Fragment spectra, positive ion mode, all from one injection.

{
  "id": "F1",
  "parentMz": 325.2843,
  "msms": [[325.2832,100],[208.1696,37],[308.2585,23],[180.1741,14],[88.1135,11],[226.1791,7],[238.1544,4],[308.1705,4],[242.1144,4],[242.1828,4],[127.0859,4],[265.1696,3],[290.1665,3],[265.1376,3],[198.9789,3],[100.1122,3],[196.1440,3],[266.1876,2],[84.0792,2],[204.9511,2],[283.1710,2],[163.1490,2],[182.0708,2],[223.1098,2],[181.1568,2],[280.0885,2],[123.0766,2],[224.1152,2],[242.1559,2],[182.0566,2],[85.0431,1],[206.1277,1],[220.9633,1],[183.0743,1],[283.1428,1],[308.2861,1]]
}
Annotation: Tentative composition C19H37N2O2+. This scan alone may not settle the call. RT 18.5 min.
Ranked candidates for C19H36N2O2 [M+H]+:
  O=C1CCCCCCCCCCCC(=O)NCCCCCCN1 (in silico) (0.15)
  not listed (0.85)
Assigned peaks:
  100.1122 C6H14N+
  127.0859 C6H11N2O+
  163.1490 C12H19+
  180.1741 C12H22N+
  208.1696 C13H22NO+
  226.1791 C13H24NO2+ (loss of C6H13N)
  308.2585 C19H34NO2+ (loss of NH3)
  325.2832 C19H37N2O2+ (precursor)

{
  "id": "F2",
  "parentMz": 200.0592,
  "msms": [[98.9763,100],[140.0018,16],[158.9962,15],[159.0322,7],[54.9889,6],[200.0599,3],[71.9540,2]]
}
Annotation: Reads as calcium adduct ion (CaC7H14NO3+). RT 18.5 min.

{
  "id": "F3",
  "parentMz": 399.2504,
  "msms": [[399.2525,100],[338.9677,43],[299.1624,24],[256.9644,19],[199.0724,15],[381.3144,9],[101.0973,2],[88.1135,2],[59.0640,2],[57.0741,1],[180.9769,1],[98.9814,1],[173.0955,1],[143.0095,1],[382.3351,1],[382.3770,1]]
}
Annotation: Tentative composition C18H40O7P+. RT 18.7 min.

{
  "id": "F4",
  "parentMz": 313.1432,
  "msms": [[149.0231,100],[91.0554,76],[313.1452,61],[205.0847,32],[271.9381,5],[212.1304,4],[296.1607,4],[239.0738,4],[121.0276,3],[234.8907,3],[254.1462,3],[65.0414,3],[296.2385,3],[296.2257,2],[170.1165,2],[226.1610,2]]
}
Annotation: Tentative composition C19H21O4+. This spectrum alone may not be enough to confirm it. RT 18.4 min.
Ranked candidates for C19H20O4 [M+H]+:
  Benzyl butyl phthalate, CCCCOC(=O)c1ccccc1C(=O)OCc1ccccc1 (0.48)
  not listed (0.52)
Assigned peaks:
  149.0231 C8H5O3+
  205.0847 C12H13O3+
  313.1452 C19H21O4+ (precursor)

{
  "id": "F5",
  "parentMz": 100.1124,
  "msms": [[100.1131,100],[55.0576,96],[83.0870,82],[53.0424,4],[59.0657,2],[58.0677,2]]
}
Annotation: Ion formula C6H14N+; adduct and structure open. RT 18.4 min.

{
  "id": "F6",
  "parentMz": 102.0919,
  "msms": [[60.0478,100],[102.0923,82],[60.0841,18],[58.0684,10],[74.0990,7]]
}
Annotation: Tentative composition C5H12NO+. RT 18.9 min.

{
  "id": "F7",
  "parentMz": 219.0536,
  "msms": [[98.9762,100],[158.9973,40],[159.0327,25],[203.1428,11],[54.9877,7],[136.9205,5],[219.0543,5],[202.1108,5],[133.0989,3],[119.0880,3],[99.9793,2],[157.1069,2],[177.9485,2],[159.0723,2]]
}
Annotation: Likely metal adduct ion. RT 18.3 min.

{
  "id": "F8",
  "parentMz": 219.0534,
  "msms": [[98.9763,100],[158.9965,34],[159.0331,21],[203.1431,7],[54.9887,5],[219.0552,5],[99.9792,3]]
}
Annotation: Likely metal adduct ion. RT 18.6 min.

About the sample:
Organism: Homo sapiens
Clinical group: control (non-SIDS death)
Method: positive mode
Material: postmortem serum
Title: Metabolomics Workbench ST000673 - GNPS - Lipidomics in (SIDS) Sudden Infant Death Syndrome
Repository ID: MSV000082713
